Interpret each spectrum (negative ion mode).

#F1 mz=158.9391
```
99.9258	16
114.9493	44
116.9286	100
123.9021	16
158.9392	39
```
Likely inorganic or metal-containing ion. RT = 1.3 min

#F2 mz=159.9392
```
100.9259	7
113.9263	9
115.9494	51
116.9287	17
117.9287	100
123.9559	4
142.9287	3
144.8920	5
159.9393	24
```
Likely inorganic or metal-containing ion. RT = 1.3 min

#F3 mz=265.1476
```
96.9601	44 HO4S-
265.1478	100 C12H25O4S- (precursor)
```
Likely Dodecyl sulfate, CCCCCCCCCCCCOS(=O)(=O)O or a close isomer (C12H26O4S, [M-H]-). Likely class: Organic sulfuric acids and derivatives. A better scan would help confirm this. RT = 2.2 min.
Structure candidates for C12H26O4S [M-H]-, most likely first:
  Dodecyl sulfate, CCCCCCCCCCCCOS(=O)(=O)O 0.74
  other 0.26

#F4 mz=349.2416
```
96.9601	23 HO4S-
193.2471	1
296.3249	1
349.2422	100 C18H37O4S- (precursor)
```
Tentatively Sulfuric acid, monooctadecyl ester, CCCCCCCCCCCCCCCCCCOS(=O)(=O)O or a related isomer (C18H38O4S, [M-H]-). Likely class: Organic sulfuric acids and derivatives. RT = 2.2 min.
Structure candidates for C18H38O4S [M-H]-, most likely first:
  Sulfuric acid, monooctadecyl ester, CCCCCCCCCCCCCCCCCCOS(=O)(=O)O 0.41
  other 0.59

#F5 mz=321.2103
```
96.9601	28 HO4S-
321.2107	100 C16H33O4S- (precursor)
```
C16H33O4S-; most likely C16H34O4S as [M-H]-. No structure assigned. Likely class: Organic sulfuric acids and derivatives. RT = 2.2 min.
Structure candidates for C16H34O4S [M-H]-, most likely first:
  Hexadecyl sulfate, CCCCCCCCCCCCCCCCOS(=O)(=O)O 0.29
  2-hexyldecyl hydrogen sulfate, CCCCCCCCC(CCCCCC)COS(=O)(=O)O 0.08
  hexadecan-2-yl hydrogen sulfate, CCCCCCCCCCCCCCC(C)OS(=O)(=O)O 0.07
  2-methylpentadecan-6-yl hydrogen sulfate, CCCCCCCCCC(CCCC(C)C)OS(=O)(=O)O 0.06
  7-methylpentadecyl hydrogen sulfate, CCCCCCCCC(C)CCCCCCOS(=O)(=O)O 0.05
  other 0.45

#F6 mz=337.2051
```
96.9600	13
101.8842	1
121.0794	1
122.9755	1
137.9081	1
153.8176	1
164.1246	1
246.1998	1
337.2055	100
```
Tentative formulas, best first: C16H33O5S- (score 0.12, explains 45%). RT = 2.3 min

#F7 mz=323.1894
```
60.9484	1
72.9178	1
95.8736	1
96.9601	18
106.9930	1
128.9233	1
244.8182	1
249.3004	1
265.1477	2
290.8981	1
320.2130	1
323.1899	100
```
Tentative formulas, best first: C15H31O5S- (score 0.20, explains 37%). RT = 2.3 min

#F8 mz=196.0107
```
79.9571	100
132.0489	21 C5H10NOS- (O2S lost)
196.0109	55 C5H10NO3S2- (precursor)
```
C5H10NO3S2-; most likely C5H11NO3S2 as [M-H]-. No structure assigned. RT = 2.5 min

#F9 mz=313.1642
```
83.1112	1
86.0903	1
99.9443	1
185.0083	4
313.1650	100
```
Ion formula probably C17H27O3S-. What was isolated is the M+2 isotope of that ion. RT = 2.6 min

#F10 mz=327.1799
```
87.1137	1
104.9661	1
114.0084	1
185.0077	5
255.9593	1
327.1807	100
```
Ion formula probably C18H29O3S-. What was isolated is the M+2 isotope of that ion. RT = 2.6 min

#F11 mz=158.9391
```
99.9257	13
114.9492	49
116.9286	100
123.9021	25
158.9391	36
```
Likely inorganic or metal-containing ion. RT = 2.8 min

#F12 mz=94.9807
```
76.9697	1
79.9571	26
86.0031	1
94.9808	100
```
[M-H]- of CH4O3S; best candidate, uncertain: Methanesulfonic acid, CS(=O)(=O)O. Likely class: Organic sulfonic acids and derivatives. RT = 3.2 min.
Structure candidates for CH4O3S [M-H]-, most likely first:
  Methanesulfonic acid, CS(=O)(=O)O 0.51
  methanesulfinoperoxoic acid, CS(=O)OO 0.11
  C=S(=O)(O)O 0.03
  other 0.35

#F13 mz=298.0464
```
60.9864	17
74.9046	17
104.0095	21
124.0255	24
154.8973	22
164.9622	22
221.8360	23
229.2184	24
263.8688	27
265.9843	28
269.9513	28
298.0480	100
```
Likely inorganic or metal-containing ion. RT = 3.6 min

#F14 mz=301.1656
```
65.0561	3
130.9375	3
191.8637	3
217.0723	33 C9H13O6- (C6H12 lost)
218.9532	4
255.2775	4
285.1350	22 C14H21O6- (CH4 lost)
301.1662	100 C15H25O6- (precursor)
```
Ion formula probably C15H25O6-. A better scan would help confirm this. RT = 4.1 min.
Structure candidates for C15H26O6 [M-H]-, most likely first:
  Tributyrin (C4:0), CCCC(=O)OCC(COC(=O)CCC)OC(=O)CCC 0.30
  other 0.70

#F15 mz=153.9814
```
71.9305	3
80.9649	100 HO3S- (C2H3NO2 lost)
95.1068	3
98.0067	4
125.0763	3
149.0130	4
153.9818	17 C2H4NO5S- (precursor)
```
Ion formula probably C2H4NO5S-. RT = 4.2 min.
Structure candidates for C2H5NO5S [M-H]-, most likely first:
  2-amino-2-sulfoacetic acid, NC(C(=O)O)S(=O)(=O)O 0.17
  (2-amino-2-oxoethyl) hydrogen sulfate, NC(=O)COS(=O)(=O)O 0.06
  acetyloxysulfamic acid, CC(=O)ONS(=O)(=O)O 0.03
  other 0.74

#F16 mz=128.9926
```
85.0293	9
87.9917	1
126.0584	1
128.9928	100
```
Ion formula probably C6H4ClO-. What was isolated is the M+2 isotope of that ion. RT = 4.3 min

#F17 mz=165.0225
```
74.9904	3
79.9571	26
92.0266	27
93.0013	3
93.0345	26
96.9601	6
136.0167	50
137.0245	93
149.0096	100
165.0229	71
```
Ion formula probably C5H9O4S-. A better scan would help confirm this. RT = 4.3 min

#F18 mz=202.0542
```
79.9571	17
80.9649	9 HO3S-
84.1086	1
88.9993	1
94.0296	1 C5H4NO-
94.0661	3 C6H8N-
106.9809	7 C2H3O3S- (C6H9N lost)
116.9285	3
153.8582	1
202.0545	100 C8H12NO3S- (precursor)
```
Tentatively 2-(2,5-dimethylpyrrol-1-yl)ethanesulfonic acid, Cc1ccc(C)n1CCS(=O)(=O)O or a related isomer (C8H13NO3S, [M-H]-). RT = 4.4 min.
Structure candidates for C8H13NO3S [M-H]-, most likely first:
  2-(2,5-dimethylpyrrol-1-yl)ethanesulfonic acid, Cc1ccc(C)n1CCS(=O)(=O)O 0.46
  other 0.54

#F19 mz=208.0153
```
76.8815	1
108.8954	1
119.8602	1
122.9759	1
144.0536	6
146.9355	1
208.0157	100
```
Composition C10H7O3S-; not identified further. What was isolated is the M+1 isotope of that ion. RT = 4.4 min

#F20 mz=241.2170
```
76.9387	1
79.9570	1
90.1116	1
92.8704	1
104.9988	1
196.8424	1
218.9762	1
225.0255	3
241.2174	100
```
Ion formula probably C15H29O2-. RT = 4.5 min

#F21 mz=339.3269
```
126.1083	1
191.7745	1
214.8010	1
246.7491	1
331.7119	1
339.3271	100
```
Ion formula probably C22H43O2-. RT = 4.5 min

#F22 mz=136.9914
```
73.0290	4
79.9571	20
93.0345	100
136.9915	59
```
Ion formula probably C3H5O4S-. RT = 4.7 min

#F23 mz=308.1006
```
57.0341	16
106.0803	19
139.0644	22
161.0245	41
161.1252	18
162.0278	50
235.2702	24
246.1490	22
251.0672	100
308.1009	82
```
Composition C19H15O4-; not identified further. What was isolated is the M+1 isotope of that ion. RT = 4.8 min

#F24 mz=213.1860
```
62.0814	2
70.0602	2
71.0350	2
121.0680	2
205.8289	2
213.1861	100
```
Composition C13H25O2-; not identified further. RT = 4.9 min

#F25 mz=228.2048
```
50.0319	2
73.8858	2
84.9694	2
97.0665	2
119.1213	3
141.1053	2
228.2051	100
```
Ion formula probably C14H27O2-. What was isolated is the M+1 isotope of that ion. RT = 5.1 min

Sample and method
Organism: Mus musculus
Mass spectrometer: Thermo Exactive Plus Orbitrap
Genotype: wild type
Method: HILIC, negative mode
Treatment: cystine starvation
Time: 9 h
Material: bone marrow-derived macrophages
Sample: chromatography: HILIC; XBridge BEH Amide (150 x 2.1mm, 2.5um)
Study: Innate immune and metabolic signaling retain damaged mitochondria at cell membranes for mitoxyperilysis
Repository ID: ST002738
